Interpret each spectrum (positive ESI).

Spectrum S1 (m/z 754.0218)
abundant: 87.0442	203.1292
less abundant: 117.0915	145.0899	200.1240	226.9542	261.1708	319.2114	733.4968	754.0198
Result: Low-mass fragments fit 117.0915 C6H13O2+, 87.0442 C4H7O2+. Retention time: 590 s.

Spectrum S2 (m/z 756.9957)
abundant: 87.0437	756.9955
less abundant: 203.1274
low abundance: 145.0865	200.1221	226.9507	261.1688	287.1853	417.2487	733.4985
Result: Low-mass fragments fit 145.0865 C7H13O3+, 87.0437 C4H7O2+. Retention time: 591 s.

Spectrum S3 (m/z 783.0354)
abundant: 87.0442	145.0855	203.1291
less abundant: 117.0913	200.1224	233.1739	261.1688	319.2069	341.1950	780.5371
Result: Low-mass fragments fit 117.0913 C6H13O2+, 87.0442 C4H7O2+. Retention time: 601 s.

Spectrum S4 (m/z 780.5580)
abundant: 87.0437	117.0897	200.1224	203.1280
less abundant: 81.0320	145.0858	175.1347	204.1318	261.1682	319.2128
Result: Low-mass fragments fit 87.0437 C4H7O2+. Retention time: 602 s.

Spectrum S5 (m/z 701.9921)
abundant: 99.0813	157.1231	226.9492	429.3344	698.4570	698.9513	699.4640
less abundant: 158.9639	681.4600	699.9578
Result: Low-mass fragments fit 157.1231 C9H17O2+, 99.0813 C6H11O+. Retention time: 611 s.

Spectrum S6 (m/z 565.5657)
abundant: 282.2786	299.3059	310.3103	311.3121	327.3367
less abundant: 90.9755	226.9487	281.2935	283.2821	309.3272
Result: Likely N-[2-(hexadecanoylamino)ethyl]octadecanamide, CCCCCCCCCCCCCCCCCC(=O)NCCNC(=O)CCCCCCCCCCCCCCC or a close isomer (C36H72N2O2, [M+H]+). (p = 0.72). Retention time: 612 s.
Chance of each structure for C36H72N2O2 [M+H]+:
  N-[2-(hexadecanoylamino)ethyl]octadecanamide, CCCCCCCCCCCCCCCCCC(=O)NCCNC(=O)CCCCCCCCCCCCCCC, p=0.72
  something else, p=0.28
Fragment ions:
  281.2935 C18H37N2+
  282.2786 C18H36NO+
  299.3059 C18H39N2O+
  309.3272 C20H41N2+
  310.3103 C20H40NO+
  327.3367 C20H43N2O+

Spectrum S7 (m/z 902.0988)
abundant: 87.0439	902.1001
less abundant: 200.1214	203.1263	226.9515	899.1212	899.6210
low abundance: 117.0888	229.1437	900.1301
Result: Low-mass fragments fit 87.0439 C4H7O2+. Retention time: 645 s.

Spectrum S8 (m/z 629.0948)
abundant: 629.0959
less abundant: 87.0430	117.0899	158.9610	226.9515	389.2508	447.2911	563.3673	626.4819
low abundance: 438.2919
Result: Reads as inorganic or metal-containing ion. This scan alone may not settle the call. (p = 0.78). Retention time: 650 s.

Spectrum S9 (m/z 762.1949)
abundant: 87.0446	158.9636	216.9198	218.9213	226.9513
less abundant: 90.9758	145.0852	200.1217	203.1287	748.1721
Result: Low-mass fragments fit 87.0446 C4H7O2+. Retention time: 660 s.

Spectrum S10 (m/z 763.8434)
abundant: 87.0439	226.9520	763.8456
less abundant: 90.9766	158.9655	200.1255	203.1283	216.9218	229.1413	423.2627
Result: Low-mass fragments fit 87.0439 C4H7O2+. Retention time: 662 s.

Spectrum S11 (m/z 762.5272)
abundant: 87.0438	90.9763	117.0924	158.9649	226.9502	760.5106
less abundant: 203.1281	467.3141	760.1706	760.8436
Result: Low-mass fragments fit 87.0438 C4H7O2+. Retention time: 680 s.

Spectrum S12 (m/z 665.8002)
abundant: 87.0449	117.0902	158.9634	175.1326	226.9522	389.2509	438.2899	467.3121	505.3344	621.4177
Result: Low-mass fragments fit 87.0449 C4H7O2+. Retention time: 688 s.

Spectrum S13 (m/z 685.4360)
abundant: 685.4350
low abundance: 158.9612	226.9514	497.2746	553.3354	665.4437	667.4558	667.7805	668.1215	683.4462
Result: Tentative composition C42H63NaO4P+. Another ion of the same compound would help confirm this. Retention time: 691 s.

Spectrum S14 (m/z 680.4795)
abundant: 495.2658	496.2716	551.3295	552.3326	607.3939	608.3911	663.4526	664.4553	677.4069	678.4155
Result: Tentative composition C42H67NO4P+. (p = 0.86). Retention time: 695 s.
Fragment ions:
  495.2658 C30H40O4P+
  551.3295 C34H48O4P+
  552.3326 C34H49O4P+•
  607.3939 C38H56O4P+ (loss of C4H11N)
  663.4526 C42H64O4P+ (loss of NH3)

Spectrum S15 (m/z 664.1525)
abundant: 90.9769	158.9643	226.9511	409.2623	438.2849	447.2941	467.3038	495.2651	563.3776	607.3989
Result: No confident match or formula. Retention time: 697 s.

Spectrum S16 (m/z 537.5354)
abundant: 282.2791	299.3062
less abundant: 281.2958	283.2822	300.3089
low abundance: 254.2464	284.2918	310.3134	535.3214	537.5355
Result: [M+H]+ of C34H68N2O2; a weak lead is N-[2-(hexadecanoylamino)ethyl]hexadecanamide, CCCCCCCCCCCCCCCC(=O)NCCNC(=O)CCCCCCCCCCCCCCC or something close to it. Class: Fatty Acyls. (p = 0.68). Retention time: 698 s.
Chance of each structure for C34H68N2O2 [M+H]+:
  N-[2-(hexadecanoylamino)ethyl]hexadecanamide, CCCCCCCCCCCCCCCC(=O)NCCNC(=O)CCCCCCCCCCCCCCC, p=0.68
  something else, p=0.32
Fragment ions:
  281.2958 C18H37N2+
  282.2791 C18H36NO+
  299.3062 C18H39N2O+
  537.5355 C34H69N2O2+ (precursor)

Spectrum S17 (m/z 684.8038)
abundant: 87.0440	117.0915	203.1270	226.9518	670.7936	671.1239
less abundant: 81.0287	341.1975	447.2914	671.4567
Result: Reads as inorganic or metal-containing ion. This scan alone may not settle the call. (p = 0.78). Retention time: 701 s.

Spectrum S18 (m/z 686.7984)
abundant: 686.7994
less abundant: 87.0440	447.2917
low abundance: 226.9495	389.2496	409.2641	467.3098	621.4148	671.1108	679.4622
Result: Reads as inorganic or metal-containing ion. This scan alone may not settle the call. (p = 0.77). Retention time: 706 s.

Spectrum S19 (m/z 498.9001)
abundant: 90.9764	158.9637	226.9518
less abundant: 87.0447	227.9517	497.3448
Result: Likely salt cluster ion: C7H3O10F6Na6+. (p = 0.96). Retention time: 713 s.

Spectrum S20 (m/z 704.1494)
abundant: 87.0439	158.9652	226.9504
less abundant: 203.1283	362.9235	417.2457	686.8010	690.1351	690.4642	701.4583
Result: Low-mass fragments fit 87.0439 C4H7O2+. Retention time: 717 s.

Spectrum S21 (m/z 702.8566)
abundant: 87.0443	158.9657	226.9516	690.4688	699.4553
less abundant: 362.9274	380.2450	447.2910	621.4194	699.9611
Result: Likely salt cluster ion: C7H14O21P2Na9+. This scan alone may not settle the call. (p = 0.80). Retention time: 728 s.

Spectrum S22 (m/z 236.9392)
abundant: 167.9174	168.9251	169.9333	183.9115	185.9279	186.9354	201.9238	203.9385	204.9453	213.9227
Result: Reads as inorganic or metal-containing ion. (p = 0.80). Retention time: 746 s.

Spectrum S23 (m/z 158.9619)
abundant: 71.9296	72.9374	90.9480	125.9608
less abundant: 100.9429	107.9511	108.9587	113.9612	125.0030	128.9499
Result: Reads as inorganic or metal-containing ion. (p = 0.80). Retention time: 750 s.

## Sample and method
Organism or sample type: Mus musculus
MS platform: maXis
Preparation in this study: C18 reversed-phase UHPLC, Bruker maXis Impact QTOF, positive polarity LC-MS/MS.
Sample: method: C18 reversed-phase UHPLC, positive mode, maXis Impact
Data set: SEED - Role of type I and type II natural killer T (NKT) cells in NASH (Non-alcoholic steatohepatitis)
